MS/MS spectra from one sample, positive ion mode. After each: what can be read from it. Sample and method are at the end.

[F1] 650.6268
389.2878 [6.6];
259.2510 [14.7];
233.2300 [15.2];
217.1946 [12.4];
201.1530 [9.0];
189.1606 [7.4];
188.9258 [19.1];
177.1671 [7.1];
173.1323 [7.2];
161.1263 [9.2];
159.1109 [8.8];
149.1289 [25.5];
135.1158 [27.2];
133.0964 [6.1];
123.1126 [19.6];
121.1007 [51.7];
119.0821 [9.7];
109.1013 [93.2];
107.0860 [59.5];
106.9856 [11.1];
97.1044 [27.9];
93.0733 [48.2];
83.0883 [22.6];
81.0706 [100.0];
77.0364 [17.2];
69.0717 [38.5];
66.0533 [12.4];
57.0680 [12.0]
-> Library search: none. No formula scored well. By mass alone: 81.0706 C6H9+, 69.0717 C5H9+, 57.0680 C4H9+. RT 33.2 min.

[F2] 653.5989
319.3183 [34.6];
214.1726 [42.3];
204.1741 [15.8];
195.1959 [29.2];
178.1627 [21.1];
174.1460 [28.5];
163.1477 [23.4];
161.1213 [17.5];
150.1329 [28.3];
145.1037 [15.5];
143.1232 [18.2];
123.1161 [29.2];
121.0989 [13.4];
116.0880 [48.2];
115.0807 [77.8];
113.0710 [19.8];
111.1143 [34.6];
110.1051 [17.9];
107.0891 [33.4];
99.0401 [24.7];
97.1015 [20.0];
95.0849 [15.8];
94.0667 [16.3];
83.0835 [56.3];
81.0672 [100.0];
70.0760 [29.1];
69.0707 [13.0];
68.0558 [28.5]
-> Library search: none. No formula scored well. By mass alone: 97.1015 C7H13+, 94.0667 C6H8N+, 69.0707 C5H9+. RT 33.2 min.

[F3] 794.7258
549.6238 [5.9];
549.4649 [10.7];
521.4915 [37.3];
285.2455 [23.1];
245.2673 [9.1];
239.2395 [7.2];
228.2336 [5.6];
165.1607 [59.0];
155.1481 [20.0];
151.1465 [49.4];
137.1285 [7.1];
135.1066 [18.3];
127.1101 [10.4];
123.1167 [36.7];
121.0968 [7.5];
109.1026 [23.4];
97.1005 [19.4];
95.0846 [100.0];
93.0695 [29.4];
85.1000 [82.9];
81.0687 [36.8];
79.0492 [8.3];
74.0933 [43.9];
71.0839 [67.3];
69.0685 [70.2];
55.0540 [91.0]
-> Ion formula probably C49H96NO6+. RT 33.2 min.
Assigned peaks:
55.0540 C4H7+
69.0685 C5H9+
71.0839 C5H11+
81.0687 C6H9+
85.1000 C6H13+
93.0695 C7H9+
95.0846 C7H11+
97.1005 C7H13+
109.1026 C8H13+
123.1167 C9H15+
127.1101 C8H15O+
151.1465 C11H19+
228.2336 C14H30NO+
239.2395 C16H31O+
521.4915 C34H65O3+

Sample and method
Source: Streptomyces sp.
Instrument: 6530A Q-TOF LC/MS
Study design: Extracts of environmental Streptomyces and Nocardia actinobacterial isolates from Mexico were profiled by LC-MS/MS for natural products discovery. The design is a survey of isolates without treatment groups.
This injection: strain: CC228A; latitude and longitude as deposited: 26.59 N, 102.03 W
Study: Mexican Actinobacterial Isolates
MassIVE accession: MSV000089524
